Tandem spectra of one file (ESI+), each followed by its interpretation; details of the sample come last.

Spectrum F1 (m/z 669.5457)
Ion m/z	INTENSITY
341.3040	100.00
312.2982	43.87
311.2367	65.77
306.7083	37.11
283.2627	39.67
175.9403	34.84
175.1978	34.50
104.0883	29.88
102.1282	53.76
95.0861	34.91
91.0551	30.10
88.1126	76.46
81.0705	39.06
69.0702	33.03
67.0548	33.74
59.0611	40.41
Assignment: Ion formula probably C43H73O5+. Observed at 13.3 min. Collision energy 40.

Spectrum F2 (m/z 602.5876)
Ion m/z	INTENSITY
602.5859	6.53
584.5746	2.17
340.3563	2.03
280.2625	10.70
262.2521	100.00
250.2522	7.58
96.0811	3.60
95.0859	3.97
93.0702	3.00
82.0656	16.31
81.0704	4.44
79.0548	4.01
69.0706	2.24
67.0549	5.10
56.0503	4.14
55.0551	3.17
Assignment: The ion is C40H76NO2+. Observed at 13.7 min. Collision energy 40.

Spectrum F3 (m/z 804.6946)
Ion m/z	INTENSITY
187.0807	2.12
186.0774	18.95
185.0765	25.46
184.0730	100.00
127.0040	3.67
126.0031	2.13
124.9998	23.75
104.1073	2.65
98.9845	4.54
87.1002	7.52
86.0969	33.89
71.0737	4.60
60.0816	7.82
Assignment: Small ions: 86.0969 C5H12N+, 60.0816 C3H10N+. Observed at 13.7 min. Collision energy 40.

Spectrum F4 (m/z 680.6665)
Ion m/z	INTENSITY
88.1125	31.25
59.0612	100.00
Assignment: Tentative formulas, best first: C42H86N3O3+ (score 0.77, explains 100%). If right, neutral C42H85N3O3, [M+H]+. Under C42H86N3O3+: assigned ions: 88.1125 C5H14N+, 59.0612 C2H7N2+. The spectrum may be mixed. Observed at 14.1 min. Collision energy 40.

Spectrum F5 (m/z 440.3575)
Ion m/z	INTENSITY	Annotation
360.9419	13.35
283.1739	67.38
250.9768	14.26
186.8483	13.20
178.0643	13.38
133.0860	25.07	C6H13O3+
119.9455	12.26
102.1280	33.47
89.0601	100.00	C4H9O2+
88.1126	57.32
60.0818	18.16
57.0707	26.61	C4H9+
50.9303	11.70
Assignment: Ion formula probably C22H50NO7+. Likely class: Organooxygen compounds. (p = 0.87). Observed at 14.2 min. Collision energy 40.

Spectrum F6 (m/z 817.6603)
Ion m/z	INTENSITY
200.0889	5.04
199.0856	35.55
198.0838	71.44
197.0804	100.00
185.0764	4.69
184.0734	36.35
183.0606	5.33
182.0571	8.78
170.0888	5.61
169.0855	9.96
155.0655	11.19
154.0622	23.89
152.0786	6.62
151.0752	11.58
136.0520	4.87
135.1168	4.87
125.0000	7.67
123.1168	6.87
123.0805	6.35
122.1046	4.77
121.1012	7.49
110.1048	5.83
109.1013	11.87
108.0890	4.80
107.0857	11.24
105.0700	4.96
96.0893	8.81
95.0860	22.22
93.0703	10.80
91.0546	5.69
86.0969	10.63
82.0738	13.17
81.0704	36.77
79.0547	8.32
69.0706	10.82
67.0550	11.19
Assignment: Small ions: 123.1168 C9H15+, 121.1012 C9H13+, 109.1013 C8H13+, 107.0857 C8H11+, 95.0860 C7H11+, 93.0703 C7H9+, 91.0546 C7H7+, 86.0969 C5H12N+, 81.0704 C6H9+, 79.0547 C6H7+, 69.0706 C5H9+, 67.0550 C5H7+. The spectrum may be mixed. Observed at 14.5 min. Collision energy 40.

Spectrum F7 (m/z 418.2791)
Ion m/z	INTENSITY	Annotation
416.7243	7.82
177.0526	7.92
102.1280	30.15	C6H16N+
88.1126	100.00	C5H14N+
74.0970	19.02	C4H12N+
64.9421	8.31
60.0817	48.54	C3H10N+
Assignment: Ion formula probably C21H40NO7+. (p = 0.52). Observed at 14.5 min. Collision energy 40.

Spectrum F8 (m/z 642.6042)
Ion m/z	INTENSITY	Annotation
607.5638	67.63
341.3375	11.72
341.3034	100.00
312.2985	11.07
109.1015	13.01	C8H13+
102.1281	28.42
95.0859	21.97	C7H11+
88.1128	53.27
85.1015	21.41	C6H13+
83.0857	9.70	C6H11+
81.0707	15.95	C6H9+
71.0863	27.03	C5H11+
69.0705	12.71	C5H9+
67.0550	21.48	C5H7+
59.0613	10.13
57.0708	65.09	C4H9+
54.9068	10.00
Assignment: The ion is C39H80NO5+. Likely class: Glycerolipids. (p = 1.00). Observed at 14.5 min. Collision energy 40.

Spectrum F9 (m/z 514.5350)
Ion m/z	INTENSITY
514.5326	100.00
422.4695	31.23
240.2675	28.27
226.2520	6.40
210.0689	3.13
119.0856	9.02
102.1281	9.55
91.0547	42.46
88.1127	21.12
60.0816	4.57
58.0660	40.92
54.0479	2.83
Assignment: Small ions: 119.0856 C9H11+, 102.1281 C6H16N+, 91.0547 C7H7+, 88.1127 C5H14N+, 60.0816 C3H10N+, 58.0660 C3H8N+. Observed at 14.6 min. Collision energy 40.

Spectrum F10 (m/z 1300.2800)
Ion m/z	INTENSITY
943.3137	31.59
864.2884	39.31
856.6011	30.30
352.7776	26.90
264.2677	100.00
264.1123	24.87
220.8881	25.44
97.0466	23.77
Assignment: The ion is C84H167N2O6+. This scan alone may not settle the call. Much of the strong signal is not assigned to this ion. Observed at 14.7 min. Collision energy 40.

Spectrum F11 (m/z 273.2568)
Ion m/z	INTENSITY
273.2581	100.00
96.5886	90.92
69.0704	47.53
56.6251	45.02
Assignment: The ion is C20H33+. This scan alone may not settle the call. Observed at 14.9 min. Collision energy 40.

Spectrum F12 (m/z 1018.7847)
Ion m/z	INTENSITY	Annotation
832.8075	7.64
772.2646	7.32
695.5003	15.39
673.5136	10.69
373.7766	8.65
369.6760	9.00
176.9052	6.49
153.1393	6.59
131.0859	7.88	C10H11+
116.1073	25.66
105.0702	8.45	C8H9+
102.1281	17.43
95.0861	10.74	C7H11+
93.0904	7.46
93.0705	13.76	C7H9+
91.0548	18.20	C7H7+
90.0919	20.65
89.1159	17.57
88.1126	100.00
81.0705	8.94	C6H9+
79.0549	12.71	C6H7+
Assignment: Ion formula probably C67H104NO6+. Likely class: Glycerolipids. This scan alone may not settle the call. (p = 0.83). Observed at 15.3 min. Collision energy 40.

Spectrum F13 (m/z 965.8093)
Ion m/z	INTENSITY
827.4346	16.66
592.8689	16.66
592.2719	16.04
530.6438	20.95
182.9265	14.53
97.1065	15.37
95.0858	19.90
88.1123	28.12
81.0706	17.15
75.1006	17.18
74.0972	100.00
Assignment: Small ions: 95.0858 C7H11+, 88.1123 C5H14N+, 81.0706 C6H9+, 74.0972 C4H12N+. The spectrum may be mixed. Observed at 15.8 min. Collision energy 40.

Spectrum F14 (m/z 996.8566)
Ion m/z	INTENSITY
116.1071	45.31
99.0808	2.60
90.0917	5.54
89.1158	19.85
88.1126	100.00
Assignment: Small ions: 90.0917 C4H12NO+, 88.1126 C5H14N+. Observed at 15.9 min. Collision energy 40.

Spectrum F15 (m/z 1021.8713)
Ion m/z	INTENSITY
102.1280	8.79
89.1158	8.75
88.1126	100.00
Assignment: Small ions: 102.1280 C6H16N+, 88.1126 C5H14N+. The spectrum may be mixed. Observed at 16.0 min. Collision energy 40.

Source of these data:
Organism or sample type: Mus musculus
Mass spectrometer: Thermo Q Exactive Plus Orbitrap
Method: positive ion mode, reversed phase C18
Material: heart
Genotype: Fgf21 floxed control (wild type)
Treatment: transverse aortic constriction
Time: 3 days post-surgery
Run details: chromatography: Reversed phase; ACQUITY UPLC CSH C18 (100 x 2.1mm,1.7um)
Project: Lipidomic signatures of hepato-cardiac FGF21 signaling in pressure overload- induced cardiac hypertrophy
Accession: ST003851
